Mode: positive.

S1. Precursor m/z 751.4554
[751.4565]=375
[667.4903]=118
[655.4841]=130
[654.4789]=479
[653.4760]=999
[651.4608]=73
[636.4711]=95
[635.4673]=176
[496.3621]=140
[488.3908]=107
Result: Ion formula probably C39H69NaO10P+. Another ion of the same compound would help confirm this. It comes off at 6.6 min.

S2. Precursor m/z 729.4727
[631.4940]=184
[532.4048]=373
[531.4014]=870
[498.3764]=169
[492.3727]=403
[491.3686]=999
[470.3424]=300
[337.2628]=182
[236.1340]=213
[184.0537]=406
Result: Ion formula probably C39H70O10P+. Another ion of the same compound would help confirm this. It comes off at 6.6 min.

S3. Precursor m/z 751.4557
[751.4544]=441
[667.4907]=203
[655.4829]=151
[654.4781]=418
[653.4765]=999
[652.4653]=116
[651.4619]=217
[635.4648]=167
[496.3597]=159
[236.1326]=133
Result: Ion formula probably C39H69NaO10P+. Another ion of the same compound would help confirm this. It comes off at 6.6 min.

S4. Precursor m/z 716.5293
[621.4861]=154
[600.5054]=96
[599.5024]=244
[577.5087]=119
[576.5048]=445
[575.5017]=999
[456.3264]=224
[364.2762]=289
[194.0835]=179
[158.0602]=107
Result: Ion formula probably C39H75NO8P+. Likely class: Glycerophospholipids. Estimated probability 0.85. It comes off at 6.8 min.
Peak assignments: 158.0602 C10H8NO+; 575.5017 C37H67O4+; 621.4861 C34H70O7P+ loss of C5H5NO

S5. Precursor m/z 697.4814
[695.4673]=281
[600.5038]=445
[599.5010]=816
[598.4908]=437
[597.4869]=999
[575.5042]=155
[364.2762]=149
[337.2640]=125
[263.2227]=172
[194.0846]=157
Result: C39H70O8P+; most likely C39H69O8P as [M+H]+. No structure assigned. Likely class: Glycerophospholipids. Estimated probability 0.88. It comes off at 6.9 min.
Peak assignments: 263.2227 C14H31O4+; 364.2762 C26H36O+•; 575.5042 C37H67O4+; 597.4869 C39H65O4+ loss of H5O4P; 599.5010 C39H67O4+ loss of H3PO4

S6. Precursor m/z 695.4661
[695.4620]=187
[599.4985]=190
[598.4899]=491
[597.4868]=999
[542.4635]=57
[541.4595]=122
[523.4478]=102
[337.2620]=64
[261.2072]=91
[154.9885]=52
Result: Ion formula probably C39H68O8P+. Estimated probability 0.60. It comes off at 7.0 min.
Peak assignments: 154.9885 C6H4O3P+; 261.2072 C14H29O4+; 541.4595 C36H61O3+; 597.4868 C39H65O4+ loss of H3PO4; 695.4620 C39H68O8P+ precursor

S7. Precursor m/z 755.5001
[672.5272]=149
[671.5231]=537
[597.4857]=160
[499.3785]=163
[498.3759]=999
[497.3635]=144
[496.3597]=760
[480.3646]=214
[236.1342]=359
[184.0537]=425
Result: Ion formula probably C41H71O12+. Another ion of the same compound would help confirm this. It comes off at 7.0 min.

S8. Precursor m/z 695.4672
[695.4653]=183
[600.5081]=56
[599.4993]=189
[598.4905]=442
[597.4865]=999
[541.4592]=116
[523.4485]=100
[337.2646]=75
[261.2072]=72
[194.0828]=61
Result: Ion formula probably C39H68O8P+. Estimated probability 0.60. It comes off at 7.0 min.
Peak assignments: 261.2072 C14H29O4+; 541.4592 C36H61O3+; 597.4865 C39H65O4+ loss of H3PO4; 695.4653 C39H68O8P+ precursor

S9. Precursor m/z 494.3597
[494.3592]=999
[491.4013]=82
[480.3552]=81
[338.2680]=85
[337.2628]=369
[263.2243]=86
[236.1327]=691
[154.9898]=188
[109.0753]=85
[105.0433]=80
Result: Low-mass fragments fit 109.0753 C6H9N2+. It comes off at 7.0 min.

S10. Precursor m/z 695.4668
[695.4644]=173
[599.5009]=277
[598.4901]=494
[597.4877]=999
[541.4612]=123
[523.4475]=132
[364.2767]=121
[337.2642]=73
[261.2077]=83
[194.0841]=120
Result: Ion formula probably C39H68O8P+. Estimated probability 0.60. It comes off at 7.0 min.
Peak assignments: 364.2767 C26H36O+•; 541.4612 C36H61O3+; 597.4877 C39H65O4+ loss of H3PO4; 599.5009 C39H67O4+ loss of HO4P; 695.4644 C39H68O8P+ precursor

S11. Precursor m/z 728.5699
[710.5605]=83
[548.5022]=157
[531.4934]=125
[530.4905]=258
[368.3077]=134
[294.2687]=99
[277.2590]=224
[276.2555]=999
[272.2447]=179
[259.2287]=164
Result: Ion formula probably C41H78NO9+. This scan alone may not settle the call. It comes off at 7.1 min.

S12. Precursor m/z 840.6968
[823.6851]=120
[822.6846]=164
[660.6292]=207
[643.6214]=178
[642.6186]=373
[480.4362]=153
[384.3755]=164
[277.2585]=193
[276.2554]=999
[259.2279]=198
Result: Precursor loses H2O to 822.6846, C6H12O6 to 660.6292. It comes off at 7.3 min.

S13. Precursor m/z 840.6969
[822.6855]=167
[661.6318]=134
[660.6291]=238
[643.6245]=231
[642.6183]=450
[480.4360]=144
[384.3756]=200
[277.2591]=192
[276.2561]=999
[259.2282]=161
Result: Precursor loses H2O to 822.6855, C6H12O6 to 660.6291. It comes off at 7.3 min.

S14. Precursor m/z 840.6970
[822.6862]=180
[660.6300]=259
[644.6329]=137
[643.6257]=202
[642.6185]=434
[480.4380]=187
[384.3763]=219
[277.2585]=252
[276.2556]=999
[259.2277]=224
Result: Precursor loses H2O to 822.6862, C6H12O6 to 660.6300. It comes off at 7.4 min.

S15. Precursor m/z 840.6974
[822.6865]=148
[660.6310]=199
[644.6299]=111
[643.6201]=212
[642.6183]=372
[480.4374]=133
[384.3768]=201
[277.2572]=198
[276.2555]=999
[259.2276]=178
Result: Precursor loses H2O to 822.6865, C6H12O6 to 660.6310. It comes off at 7.4 min.

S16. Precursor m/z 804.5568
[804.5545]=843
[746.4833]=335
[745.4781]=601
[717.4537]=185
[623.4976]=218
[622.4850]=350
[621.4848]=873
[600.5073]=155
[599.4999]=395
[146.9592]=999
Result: Ion formula probably C44H80NNaO8P+. This scan alone may not settle the call. Estimated probability 0.74. It comes off at 7.5 min.
Peak assignments: 599.4999 C37H68NaO4+; 600.5073 C33H72NNaO4P+; 745.4781 C41H71NaO8P+ loss of C3H9N; 746.4833 C41H72NaO8P+•; 804.5545 C44H80NNaO8P+ precursor

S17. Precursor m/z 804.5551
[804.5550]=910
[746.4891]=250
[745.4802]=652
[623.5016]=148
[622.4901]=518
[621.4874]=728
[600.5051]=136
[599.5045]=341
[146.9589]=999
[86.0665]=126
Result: Ion formula probably C44H80NNaO8P+. This scan alone may not settle the call. Estimated probability 0.76. It comes off at 7.5 min.
Peak assignments: 599.5045 C39H67O4+; 622.4901 C35H70NNaO4P+; 745.4802 C41H71NaO8P+ loss of C3H9N; 746.4891 C41H72NaO8P+•; 804.5550 C44H80NNaO8P+ precursor

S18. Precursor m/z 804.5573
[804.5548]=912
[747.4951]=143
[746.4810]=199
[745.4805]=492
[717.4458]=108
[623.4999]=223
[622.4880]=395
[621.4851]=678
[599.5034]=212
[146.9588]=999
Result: Ion formula probably C44H80NNaO8P+. This scan alone may not settle the call. Estimated probability 0.76. It comes off at 7.5 min.
Peak assignments: 717.4458 C39H67NaO8P+ loss of C5H13N; 745.4805 C41H71NaO8P+ loss of C3H9N; 747.4951 C41H73NaO8P+ loss of C3H7N; 804.5548 C44H80NNaO8P+ precursor

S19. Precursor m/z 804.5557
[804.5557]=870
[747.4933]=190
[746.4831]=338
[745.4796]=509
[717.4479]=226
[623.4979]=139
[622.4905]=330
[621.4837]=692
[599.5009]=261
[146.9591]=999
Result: Ion formula probably C44H80NNaO8P+. Estimated probability 0.77. It comes off at 7.5 min.
Peak assignments: 622.4905 C35H70NNaO4P+; 717.4479 C39H67NaO8P+ loss of C5H13N; 745.4796 C41H71NaO8P+ loss of C3H9N; 746.4831 C41H72NaO8P+•; 747.4933 C41H73NaO8P+ loss of C3H7N; 804.5557 C44H80NNaO8P+ precursor

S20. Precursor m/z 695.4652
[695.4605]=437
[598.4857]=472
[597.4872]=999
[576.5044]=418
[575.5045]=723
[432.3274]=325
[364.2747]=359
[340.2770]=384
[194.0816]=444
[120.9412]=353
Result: Probably PA 34:2, C37H69O8P, as [M+Na]+. It comes off at 7.5 min.

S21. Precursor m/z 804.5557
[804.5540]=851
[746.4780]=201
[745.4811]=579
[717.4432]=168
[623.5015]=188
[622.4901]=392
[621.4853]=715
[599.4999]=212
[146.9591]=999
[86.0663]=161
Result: Ion formula probably C44H80NNaO8P+. This scan alone may not settle the call. Estimated probability 0.76. It comes off at 7.5 min.
Peak assignments: 599.4999 C37H68NaO4+; 622.4901 C35H70NNaO4P+; 717.4432 C39H67NaO8P+ loss of C5H13N; 745.4811 C41H71NaO8P+ loss of C3H9N; 804.5540 C44H80NNaO8P+ precursor

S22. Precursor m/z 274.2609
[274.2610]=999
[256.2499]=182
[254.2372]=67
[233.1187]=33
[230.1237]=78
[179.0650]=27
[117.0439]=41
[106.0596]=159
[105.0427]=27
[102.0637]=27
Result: Precursor loses H2O to 256.2499. It comes off at 7.6 min.

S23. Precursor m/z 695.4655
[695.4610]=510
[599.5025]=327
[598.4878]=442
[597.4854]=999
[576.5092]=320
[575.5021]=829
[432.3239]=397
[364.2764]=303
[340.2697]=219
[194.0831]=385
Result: Probably PA 34:2, C37H69O8P, as [M+Na]+. Estimated probability 0.87. It comes off at 7.6 min.
Peak assignments: 364.2764 C26H36O+•; 432.3239 C27H44O4+•; 575.5021 C35H68NaO4+; 597.4854 C37H66NaO4+ loss of H3PO4; 599.5025 C37H68NaO4+ loss of HO4P; 695.4610 C37H69NaO8P+ precursor

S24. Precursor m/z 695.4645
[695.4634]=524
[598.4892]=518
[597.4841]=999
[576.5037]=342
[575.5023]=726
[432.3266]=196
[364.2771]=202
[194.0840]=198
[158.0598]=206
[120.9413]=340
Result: Probably PA 34:2, C37H69O8P, as [M+Na]+. Estimated probability 0.88. It comes off at 7.6 min.
Peak assignments: 364.2771 C26H36O+•; 575.5023 C35H68NaO4+; 597.4841 C37H66NaO4+ loss of H3PO4; 695.4634 C37H69NaO8P+ precursor

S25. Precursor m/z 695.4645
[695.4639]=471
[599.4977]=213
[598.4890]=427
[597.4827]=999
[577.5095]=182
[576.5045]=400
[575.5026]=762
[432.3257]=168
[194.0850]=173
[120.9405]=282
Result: Probably PA 34:2, C37H69O8P, as [M+Na]+. Estimated probability 0.89. It comes off at 7.7 min.
Peak assignments: 432.3257 C27H44O4+•; 575.5026 C35H68NaO4+; 597.4827 C37H66NaO4+ loss of H3PO4; 599.4977 C37H68NaO4+ loss of HO4P; 695.4639 C37H69NaO8P+ precursor

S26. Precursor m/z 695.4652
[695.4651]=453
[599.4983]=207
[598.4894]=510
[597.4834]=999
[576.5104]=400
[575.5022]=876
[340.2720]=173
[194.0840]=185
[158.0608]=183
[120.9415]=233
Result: Probably PA 34:2, C37H69O8P, as [M+Na]+. Estimated probability 0.90. It comes off at 7.7 min.
Peak assignments: 340.2720 C22H37NaO+•; 575.5022 C35H68NaO4+; 597.4834 C37H66NaO4+ loss of H3PO4; 599.4983 C37H68NaO4+ loss of HO4P; 695.4651 C37H69NaO8P+ precursor

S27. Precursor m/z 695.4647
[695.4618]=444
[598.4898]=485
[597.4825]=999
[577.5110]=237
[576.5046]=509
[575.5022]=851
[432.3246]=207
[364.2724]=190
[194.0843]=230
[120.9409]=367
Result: Probably PA 34:2, C37H69O8P, as [M+Na]+. Estimated probability 0.89. It comes off at 7.7 min.
Peak assignments: 432.3246 C27H44O4+•; 575.5022 C35H68NaO4+; 597.4825 C37H66NaO4+ loss of H3PO4

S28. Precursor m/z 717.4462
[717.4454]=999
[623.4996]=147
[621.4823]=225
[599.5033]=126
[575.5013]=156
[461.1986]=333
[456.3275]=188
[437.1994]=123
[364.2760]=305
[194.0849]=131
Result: Ion formula probably C39H67NaO8P+. This scan alone may not settle the call. It comes off at 7.9 min.

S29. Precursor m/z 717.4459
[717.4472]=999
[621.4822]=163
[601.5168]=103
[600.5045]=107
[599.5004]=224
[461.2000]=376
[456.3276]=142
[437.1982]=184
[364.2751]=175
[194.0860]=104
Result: Ion formula probably C39H67NaO8P+. This scan alone may not settle the call. It comes off at 8.0 min.

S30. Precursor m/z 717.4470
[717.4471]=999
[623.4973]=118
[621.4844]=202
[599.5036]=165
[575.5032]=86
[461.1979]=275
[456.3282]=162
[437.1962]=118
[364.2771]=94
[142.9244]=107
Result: Ion formula probably C39H67NaO8P+. This scan alone may not settle the call. It comes off at 8.0 min.

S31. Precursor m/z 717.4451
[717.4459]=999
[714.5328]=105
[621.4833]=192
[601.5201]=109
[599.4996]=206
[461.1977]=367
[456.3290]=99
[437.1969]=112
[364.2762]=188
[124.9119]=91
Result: Ion formula probably C39H67NaO8P+. This scan alone may not settle the call. It comes off at 8.0 min.

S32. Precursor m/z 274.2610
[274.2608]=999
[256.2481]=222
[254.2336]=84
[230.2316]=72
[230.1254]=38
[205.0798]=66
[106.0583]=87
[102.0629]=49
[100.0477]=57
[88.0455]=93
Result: Not annotated. It comes off at 8.1 min.

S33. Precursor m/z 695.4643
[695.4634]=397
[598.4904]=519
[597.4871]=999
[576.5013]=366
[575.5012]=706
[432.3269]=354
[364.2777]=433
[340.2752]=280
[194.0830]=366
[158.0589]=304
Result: Probably PA 34:2, C37H69O8P, as [M+Na]+. Estimated probability 0.86. It comes off at 8.3 min.
Peak assignments: 364.2777 C26H36O+•; 575.5012 C35H68NaO4+; 597.4871 C37H66NaO4+ loss of H3PO4; 598.4904 C37H67NaO4+•; 695.4634 C37H69NaO8P+ precursor

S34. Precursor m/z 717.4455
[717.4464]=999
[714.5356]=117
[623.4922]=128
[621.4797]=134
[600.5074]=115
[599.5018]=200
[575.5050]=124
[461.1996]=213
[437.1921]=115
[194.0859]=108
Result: Ion formula probably C39H67NaO8P+. This scan alone may not settle the call. It comes off at 8.3 min.

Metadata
Organism or sample type: Cortinarius cinnamomeus
Mass spectrometer: impact HD
Extract: methanol
Material: mushroom fruiting body tissue
Setting: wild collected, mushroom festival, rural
Title: Mount Pisgah Mushrooms 2019 Samples
